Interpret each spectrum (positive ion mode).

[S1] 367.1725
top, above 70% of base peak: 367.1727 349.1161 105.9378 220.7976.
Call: The ion is C17H28NaO7+. Another ion of the same compound would help confirm this. Some main peaks are unassigned, so the spectrum may be mixed. The spectrum may be mixed. RT 0.5 min. CE 30.

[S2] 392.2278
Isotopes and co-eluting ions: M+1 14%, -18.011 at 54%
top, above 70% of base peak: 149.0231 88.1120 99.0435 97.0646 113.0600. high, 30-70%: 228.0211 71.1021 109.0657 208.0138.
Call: Ion formula probably C18H34NO8+. Estimated probability 0.80. RT 0.5 min. CE 30.
Annotated peaks: 88.1120 C5H14N+ | 97.0646 C6H9O+ | 99.0435 C5H7O2+ | 113.0600 C6H9O2+ | 149.0231 C8H5O3+

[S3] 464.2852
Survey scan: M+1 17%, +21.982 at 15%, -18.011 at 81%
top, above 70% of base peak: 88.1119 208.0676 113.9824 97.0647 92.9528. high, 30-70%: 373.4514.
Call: Ion formula probably C22H42NO9+. This scan alone may not settle the call. Estimated probability 0.74. RT 0.5 min. CE 30.
Annotated peaks: 97.0647 C6H9O+

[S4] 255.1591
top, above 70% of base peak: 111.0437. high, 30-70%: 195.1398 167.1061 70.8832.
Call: Ion formula probably C14H23O4+. Estimated probability 0.64. The spectrum may be mixed. RT 0.5 min. CE 30.
Annotated peaks: 111.0437 C6H7O2+ (C8H16O2 lost) | 167.1061 C10H15O2+ (C4H8O2 lost)

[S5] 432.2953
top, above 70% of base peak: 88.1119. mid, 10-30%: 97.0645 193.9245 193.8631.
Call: Ion formula probably C22H42NO7+. Estimated probability 0.54. The spectrum may be mixed. RT 0.5 min. CE 30.
Annotated peaks: 88.1119 C5H14N+ | 97.0645 C6H9O+

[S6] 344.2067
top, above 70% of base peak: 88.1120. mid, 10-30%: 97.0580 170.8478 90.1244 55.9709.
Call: Ion formula probably C17H30NO6+. This scan alone may not settle the call. Some main peaks are unassigned, so the spectrum may be mixed. The spectrum may be mixed. RT 0.5 min. CE 30.

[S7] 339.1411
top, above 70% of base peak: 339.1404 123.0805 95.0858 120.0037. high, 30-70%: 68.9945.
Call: Likely formula C15H24O7 ([M+Na]+, ion C15H24NaO7+). Another ion of the same compound would help confirm this. Estimated probability 0.70. The spectrum may be mixed. RT 0.5 min. CE 30.
Annotated peaks: 68.9945 CH2NaO2+ | 95.0858 C7H11+ | 123.0805 C8H11O+ | 339.1404 C15H24NaO7+ precursor

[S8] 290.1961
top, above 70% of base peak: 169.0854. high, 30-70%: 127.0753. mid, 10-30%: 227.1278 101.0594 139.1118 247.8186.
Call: Ion formula probably C14H28NO5+. The spectrum may be mixed. RT 0.5 min. CE 30.

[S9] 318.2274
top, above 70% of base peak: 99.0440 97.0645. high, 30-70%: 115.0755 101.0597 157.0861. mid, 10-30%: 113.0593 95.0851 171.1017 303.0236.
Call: Ion formula probably C16H32NO5+. Estimated probability 0.83. The spectrum may be mixed. RT 0.5 min. CE 30.
Annotated peaks: 95.0851 C7H11+ | 97.0645 C6H9O+ | 99.0440 C5H7O2+ | 101.0597 C5H9O2+ | 113.0593 C6H9O2+ | 115.0755 C6H11O2+ | 157.0861 C8H13O3+ (C8H19NO2 lost) | 171.1017 C9H15O3+ (C7H17NO2 lost)

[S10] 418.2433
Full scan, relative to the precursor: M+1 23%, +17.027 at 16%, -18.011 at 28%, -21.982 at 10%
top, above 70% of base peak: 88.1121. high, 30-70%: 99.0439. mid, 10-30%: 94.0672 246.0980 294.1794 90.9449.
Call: Ion formula probably C20H36NO8+. This scan alone may not settle the call. Estimated probability 0.84. RT 0.5 min. CE 30.
Annotated peaks: 88.1121 C5H14N+ | 99.0439 C5H7O2+

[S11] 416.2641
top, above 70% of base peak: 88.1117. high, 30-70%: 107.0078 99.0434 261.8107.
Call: Ion formula probably C21H38NO7+. Another ion of the same compound would help confirm this. Estimated probability 0.71. The spectrum may be mixed. RT 0.5 min. CE 30.
Annotated peaks: 88.1117 C5H14N+ | 99.0434 C5H7O2+

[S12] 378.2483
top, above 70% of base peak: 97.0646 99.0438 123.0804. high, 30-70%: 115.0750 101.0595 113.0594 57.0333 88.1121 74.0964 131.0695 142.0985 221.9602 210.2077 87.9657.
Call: Ion formula probably C18H36NO7+. Estimated probability 0.86. The spectrum may be mixed. RT 0.5 min. CE 30.
Annotated peaks: 57.0333 C3H5O+ | 97.0646 C6H9O+ | 99.0438 C5H7O2+ | 101.0595 C5H9O2+ | 113.0594 C6H9O2+ | 115.0750 C6H11O2+ | 123.0804 C8H11O+ | 131.0695 C6H11O3+

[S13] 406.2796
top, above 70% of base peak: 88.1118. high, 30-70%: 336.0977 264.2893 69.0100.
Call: Ion formula probably C20H40NO7+. This scan alone may not settle the call. The spectrum may be mixed. RT 0.5 min. CE 30.

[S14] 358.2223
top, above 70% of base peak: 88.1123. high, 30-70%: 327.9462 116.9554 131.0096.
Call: Ion formula probably C18H32NO6+. This scan alone may not settle the call. Some main peaks are unassigned, so the spectrum may be mixed. The spectrum may be mixed. RT 0.5 min. CE 30.

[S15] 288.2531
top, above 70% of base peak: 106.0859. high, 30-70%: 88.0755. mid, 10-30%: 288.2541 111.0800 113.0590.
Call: [M+H]+ of C16H33NO3; a weak lead is Lauryl diethanolamide, CCCCCCCCCCCC(=O)N(CCO)CCO or something close to it. Estimated probability 0.63. The spectrum may be mixed. RT 0.5 min. CE 30.
Annotated peaks: 88.0755 C4H10NO+ | 106.0859 C4H12NO2+ (C12H22O lost) | 111.0800 C7H11O+ (C9H23NO2 lost) | 113.0590 C6H9O2+ (C10H25NO lost) | 288.2541 C16H34NO3+ precursor
Ranked candidates for C16H33NO3 [M+H]+: Lauryl diethanolamide, CCCCCCCCCCCC(=O)N(CCO)CCO (0.32) | other (0.68)

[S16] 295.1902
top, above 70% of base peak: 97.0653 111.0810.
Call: Ion formula probably C17H27O4+. This scan alone may not settle the call. Estimated probability 0.88. The spectrum may be mixed. RT 0.5 min. CE 30.
Annotated peaks: 97.0653 C6H9O+ (C11H18O3 lost) | 111.0810 C7H11O+ (C10H16O3 lost)

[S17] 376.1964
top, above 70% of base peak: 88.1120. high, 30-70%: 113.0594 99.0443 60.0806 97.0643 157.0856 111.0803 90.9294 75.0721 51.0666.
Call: Ion formula probably C17H30NO8+. Estimated probability 0.57. The spectrum may be mixed. RT 0.5 min. CE 30.
Annotated peaks: 60.0806 C3H10N+ | 88.1120 C5H14N+ | 97.0643 C6H9O+ | 99.0443 C5H7O2+ | 111.0803 C7H11O+ | 113.0594 C6H9O2+ | 157.0856 C8H13O3+

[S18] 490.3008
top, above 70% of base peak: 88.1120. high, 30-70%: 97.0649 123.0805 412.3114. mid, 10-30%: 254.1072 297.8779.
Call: Low-mass fragments fit 123.0805 C8H11O+, 97.0649 C6H9O+, 88.1120 C5H14N+. The spectrum may be mixed. RT 0.5 min. CE 30.

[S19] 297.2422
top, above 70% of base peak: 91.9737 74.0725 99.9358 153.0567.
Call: The ion is C18H33O3+. This scan alone may not settle the call. The spectrum may be mixed. RT 0.5 min. CE 30.

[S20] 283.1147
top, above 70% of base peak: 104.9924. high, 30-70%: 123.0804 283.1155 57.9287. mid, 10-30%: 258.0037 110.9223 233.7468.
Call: Ion formula probably C12H20NaO6+. Another ion of the same compound would help confirm this. Some main peaks are unassigned, so the spectrum may be mixed. The spectrum may be mixed. RT 0.5 min. CE 30.

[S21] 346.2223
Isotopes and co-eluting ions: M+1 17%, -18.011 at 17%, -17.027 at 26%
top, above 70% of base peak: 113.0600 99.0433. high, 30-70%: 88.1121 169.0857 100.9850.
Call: Ion formula probably C17H32NO6+. Estimated probability 0.89. RT 0.5 min. CE 30.
Annotated peaks: 88.1121 C5H14N+ | 99.0433 C5H7O2+ | 113.0600 C6H9O2+ | 169.0857 C9H13O3+ (C8H19NO3 lost)
Ranked candidates for C17H28O6 [M+NH4]+: C=CC(=O)OCCCOCC(C)(C)COCCCOC(=O)C=C (0.18) | other (0.82)

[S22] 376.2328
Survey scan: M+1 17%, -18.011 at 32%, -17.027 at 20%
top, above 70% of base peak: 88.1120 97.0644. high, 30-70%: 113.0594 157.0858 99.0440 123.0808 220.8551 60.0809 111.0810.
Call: Ion formula probably C18H34NO7+. Estimated probability 0.67. RT 0.5 min. CE 30.
Annotated peaks: 60.0809 C3H10N+ | 88.1120 C5H14N+ | 97.0644 C6H9O+ | 99.0440 C5H7O2+ | 111.0810 C7H11O+ | 113.0594 C6H9O2+ | 123.0808 C8H11O+ | 157.0858 C8H13O3+

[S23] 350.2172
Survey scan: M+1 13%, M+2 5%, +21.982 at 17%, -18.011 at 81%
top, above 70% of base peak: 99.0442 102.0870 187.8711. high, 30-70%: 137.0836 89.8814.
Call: Ion formula probably C16H32NO7+. This scan alone may not settle the call. Some main peaks are unassigned, so the spectrum may be mixed. RT 0.6 min. CE 30.

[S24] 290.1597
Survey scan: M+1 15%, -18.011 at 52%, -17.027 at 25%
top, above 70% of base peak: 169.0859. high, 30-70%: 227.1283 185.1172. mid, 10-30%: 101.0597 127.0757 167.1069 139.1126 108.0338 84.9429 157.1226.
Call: Likely formula C13H20O6 ([M+NH4]+, ion C13H24NO6+). Estimated probability 0.88. RT 0.6 min. CE 30.
Annotated peaks: 101.0597 C5H9O2+ (C8H15NO4 lost) | 127.0757 C7H11O2+ (C6H13NO4 lost) | 157.1226 C9H17O2+ (C4H7NO4 lost) | 167.1069 C10H15O2+ (C3H9NO4 lost) | 169.0859 C9H13O3+ (C4H11NO3 lost) | 185.1172 C10H17O3+ (C3H7NO3 lost) | 227.1283 C12H19O4+ (CH5NO2 lost)
Ranked candidates for C13H20O6 [M+NH4]+: 6,8-dioxotridecanedioic acid, O=C(O)CCCCC(=O)CC(=O)CCCCC(=O)O (0.05) | CCC1CC(=O)OC(C)CC(=O)OC(C)CC(=O)O1 (0.03) | CC(C)(CC(=O)CC(=O)CC(C)(C)C(=O)O)C(=O)O (in silico) (0.03) | other (0.89)

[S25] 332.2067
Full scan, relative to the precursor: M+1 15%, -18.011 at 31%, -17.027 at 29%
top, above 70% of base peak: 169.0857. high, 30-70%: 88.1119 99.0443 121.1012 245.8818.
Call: Ion formula probably C16H30NO6+. This scan alone may not settle the call. Estimated probability 0.76. RT 0.6 min. CE 30.
Annotated peaks: 88.1119 C5H14N+ | 99.0443 C5H7O2+ | 121.1012 C9H13+ | 169.0857 C9H13O3+ (C7H17NO3 lost)

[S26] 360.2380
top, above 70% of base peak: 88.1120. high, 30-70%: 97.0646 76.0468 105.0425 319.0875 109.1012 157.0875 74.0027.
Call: The ion is C18H34NO6+. This scan alone may not settle the call. Estimated probability 0.96. The spectrum may be mixed. RT 0.6 min. CE 30.
Annotated peaks: 88.1120 C5H14N+ | 97.0646 C6H9O+ | 109.1012 C8H13+ | 157.0875 C11H11N+•

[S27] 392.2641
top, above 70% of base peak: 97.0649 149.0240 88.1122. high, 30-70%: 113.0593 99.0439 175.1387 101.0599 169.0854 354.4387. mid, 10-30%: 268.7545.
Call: Ion formula probably C19H38NO7+. Another ion of the same compound would help confirm this. Estimated probability 0.75. The spectrum may be mixed. RT 0.6 min. CE 30.
Annotated peaks: 88.1122 C5H14N+ | 97.0649 C6H9O+ | 99.0439 C5H7O2+ | 101.0599 C5H9O2+ | 113.0593 C6H9O2+ | 169.0854 C9H13O3+

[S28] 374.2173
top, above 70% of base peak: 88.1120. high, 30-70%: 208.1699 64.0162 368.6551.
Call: Ion formula probably C18H32NO7+. This scan alone may not settle the call. Estimated probability 0.84. The spectrum may be mixed. RT 0.6 min. CE 30.
Annotated peaks: 88.1120 C5H14N+ | 208.1699 C13H22NO+ (C5H10O6 lost)
Ranked candidates for C18H31NO7 [M+H]+: triethyl 1-acetamidoheptane-1,1,7-tricarboxylate, CCOC(=O)CCCCCCC(NC(C)=O)(C(=O)OCC)C(=O)OCC (0.13) | other (0.87)

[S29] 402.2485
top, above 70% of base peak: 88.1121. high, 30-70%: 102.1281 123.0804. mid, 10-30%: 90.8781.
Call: Ion formula probably C20H36NO7+. Another ion of the same compound would help confirm this. Estimated probability 0.78. The spectrum may be mixed. RT 0.6 min. CE 30.
Annotated peaks: 88.1121 C5H14N+ | 102.1281 C6H16N+ | 123.0804 C8H11O+

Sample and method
Sample origin: Caenorhabditis elegans
Instrument: Thermo Orbitrap ID-X Tribrid
Method: positive mode lipidomics, C18
Genotype: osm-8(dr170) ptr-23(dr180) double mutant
Material: whole worms (day 1 adults)
Time: day 1 adult
Medium: NGM plates with OP50, 51 mM NaCl
Run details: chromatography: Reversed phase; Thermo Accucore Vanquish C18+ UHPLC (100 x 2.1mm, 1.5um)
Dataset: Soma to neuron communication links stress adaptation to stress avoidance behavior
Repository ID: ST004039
